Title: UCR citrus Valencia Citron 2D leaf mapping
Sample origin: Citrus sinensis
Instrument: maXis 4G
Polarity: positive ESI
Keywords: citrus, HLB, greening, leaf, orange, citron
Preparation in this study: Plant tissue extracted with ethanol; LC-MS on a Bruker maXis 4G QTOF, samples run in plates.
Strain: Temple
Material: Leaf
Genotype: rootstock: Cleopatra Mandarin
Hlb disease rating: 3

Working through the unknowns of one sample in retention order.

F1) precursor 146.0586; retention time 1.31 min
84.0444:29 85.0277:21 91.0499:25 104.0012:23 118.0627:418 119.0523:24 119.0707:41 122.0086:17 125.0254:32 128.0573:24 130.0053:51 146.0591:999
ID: Ion formula C9H8NO+; adduct and structure open. This scan alone may not settle the call.
Annotated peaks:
- 146.0591 C9H8NO+ (precursor)
- 118.0627 C8H8N+ (loss of CO)

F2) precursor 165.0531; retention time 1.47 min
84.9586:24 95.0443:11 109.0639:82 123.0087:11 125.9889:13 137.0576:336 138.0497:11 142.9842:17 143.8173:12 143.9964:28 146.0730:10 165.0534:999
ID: Ion formula C9H9O3+; adduct and structure open. This scan alone may not settle the call.
Annotated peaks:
- 165.0534 C9H9O3+ (precursor)
- 137.0576 C8H9O2+ (loss of CO)
- 109.0639 C7H9O+ (loss of C2O2)

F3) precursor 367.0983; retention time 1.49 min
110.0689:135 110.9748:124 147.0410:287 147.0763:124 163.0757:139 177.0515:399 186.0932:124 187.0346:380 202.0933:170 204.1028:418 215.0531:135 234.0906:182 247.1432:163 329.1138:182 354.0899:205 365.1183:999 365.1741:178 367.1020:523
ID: Precursor loses C6H12O6 to 187.0346.

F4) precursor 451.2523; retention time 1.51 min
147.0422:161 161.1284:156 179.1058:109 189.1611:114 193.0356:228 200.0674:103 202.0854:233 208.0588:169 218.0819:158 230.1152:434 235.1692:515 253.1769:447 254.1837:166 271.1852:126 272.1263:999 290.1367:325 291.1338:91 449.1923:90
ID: Tentative composition C21H39O10+. This scan alone may not settle the call.

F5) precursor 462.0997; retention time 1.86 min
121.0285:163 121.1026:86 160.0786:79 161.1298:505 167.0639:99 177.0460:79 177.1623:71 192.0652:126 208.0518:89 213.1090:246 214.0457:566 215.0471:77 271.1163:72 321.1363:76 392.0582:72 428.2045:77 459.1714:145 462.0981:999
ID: Tentative composition C19H21NNaO11+. Another ion of the same compound would help confirm this.

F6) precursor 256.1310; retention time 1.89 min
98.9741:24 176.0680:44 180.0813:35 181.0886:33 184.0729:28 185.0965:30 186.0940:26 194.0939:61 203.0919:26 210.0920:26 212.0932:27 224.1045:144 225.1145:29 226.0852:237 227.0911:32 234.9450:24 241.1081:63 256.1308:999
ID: Ion C16H18NO2+, likely [M+H]+ of C16H17NO2; structure open. This scan alone may not settle the call.
Structure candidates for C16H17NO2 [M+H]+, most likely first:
- Carbazomycin A, COc1c(C)c(C)c2[nH]c3ccccc3c2c1OC (0.24)
- 1,2-dimethoxy-3,4-dimethyl-9H-carbazole, COc1c(C)c(C)c2c([nH]c3ccccc32)c1OC (0.04)
- N-Methylschinifoline, C=C(C)C=Cc1c(OC)c2ccccc2n(C)c1=O (0.03)
- not listed (0.69)
Annotated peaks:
- 256.1308 C16H18NO2+ (precursor)
- 226.0852 C14H12NO2+ (loss of C2H6)
- 224.1045 C15H14NO+ (loss of CH4O)
- 194.0939 C14H12N+ (loss of C2H6O2)
- 184.0729 C12H10NO+ (loss of C4H8O)
- 176.0680 C10H10NO2+ (loss of C6H8)

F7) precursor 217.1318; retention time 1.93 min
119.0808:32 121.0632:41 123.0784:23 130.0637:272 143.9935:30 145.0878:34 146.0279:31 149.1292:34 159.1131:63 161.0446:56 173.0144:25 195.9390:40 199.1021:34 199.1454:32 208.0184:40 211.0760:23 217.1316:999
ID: Tentative composition C13H17N2O+. This scan alone may not settle the call.

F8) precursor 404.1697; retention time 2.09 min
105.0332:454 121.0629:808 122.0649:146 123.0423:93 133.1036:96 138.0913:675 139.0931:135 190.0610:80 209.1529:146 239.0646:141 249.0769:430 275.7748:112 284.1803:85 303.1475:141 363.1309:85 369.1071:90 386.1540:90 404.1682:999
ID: Precursor loses H2O to 386.1540. Low-mass fragments fit 138.0913 C8H12NO+.
